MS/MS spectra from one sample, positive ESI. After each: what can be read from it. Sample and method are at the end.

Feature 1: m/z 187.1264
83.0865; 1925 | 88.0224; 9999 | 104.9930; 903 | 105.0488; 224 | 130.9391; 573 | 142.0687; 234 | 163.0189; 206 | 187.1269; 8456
Small ions: 83.0865 C6H11+. No formula scored well. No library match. RT 826 s.

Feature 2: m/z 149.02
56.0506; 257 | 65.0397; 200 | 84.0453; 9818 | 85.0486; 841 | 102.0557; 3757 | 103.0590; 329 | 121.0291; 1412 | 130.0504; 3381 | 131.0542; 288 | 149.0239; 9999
No formula scored well. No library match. RT 827 s.

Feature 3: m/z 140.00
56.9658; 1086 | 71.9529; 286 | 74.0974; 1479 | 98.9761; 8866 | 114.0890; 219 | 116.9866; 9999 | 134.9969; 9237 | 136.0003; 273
Reads as inorganic or metal-containing ion. RT 829 s.

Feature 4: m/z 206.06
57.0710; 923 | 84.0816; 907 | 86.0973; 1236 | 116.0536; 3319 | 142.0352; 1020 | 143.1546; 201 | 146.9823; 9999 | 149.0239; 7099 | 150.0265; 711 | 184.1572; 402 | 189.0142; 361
Small ions: 86.0973 C5H12N+, 84.0816 C5H10N+. No formula scored well. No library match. RT 835 s.

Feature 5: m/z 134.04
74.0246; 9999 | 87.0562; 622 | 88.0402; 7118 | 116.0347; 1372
Small ions: 87.0562 C3H7N2O+. No formula scored well. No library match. RT 836 s.

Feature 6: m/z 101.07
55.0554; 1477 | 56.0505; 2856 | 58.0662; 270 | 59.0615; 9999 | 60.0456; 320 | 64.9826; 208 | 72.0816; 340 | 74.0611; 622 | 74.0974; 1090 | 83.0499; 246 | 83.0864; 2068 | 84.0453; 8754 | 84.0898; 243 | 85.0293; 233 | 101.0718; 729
Small ions: 84.0453 C4H6NO+. No formula scored well. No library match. RT 831 s.

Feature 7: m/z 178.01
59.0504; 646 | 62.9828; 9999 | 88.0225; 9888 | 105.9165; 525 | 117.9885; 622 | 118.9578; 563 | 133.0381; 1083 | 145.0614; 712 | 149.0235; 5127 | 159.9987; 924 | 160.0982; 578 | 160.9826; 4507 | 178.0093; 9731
Reads as inorganic or metal-containing ion. This scan alone may not settle the call. RT 838 s.

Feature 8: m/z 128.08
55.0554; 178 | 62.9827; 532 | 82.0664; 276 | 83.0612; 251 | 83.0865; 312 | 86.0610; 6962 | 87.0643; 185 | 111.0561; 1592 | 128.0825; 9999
No formula scored well. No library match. RT 834 s.

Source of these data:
Sample origin: Geodermatophilaceae_bacterium
Acquired on: Q Exactive
Preparation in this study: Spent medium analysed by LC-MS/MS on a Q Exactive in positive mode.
This injection: treatment: bacterial isolate incubation in plant exudates; material: spent medium; method: Q Exactive, positive mode, LC-MS/MS; strain: URHA0031
Study: Avena isolates exudates uptake
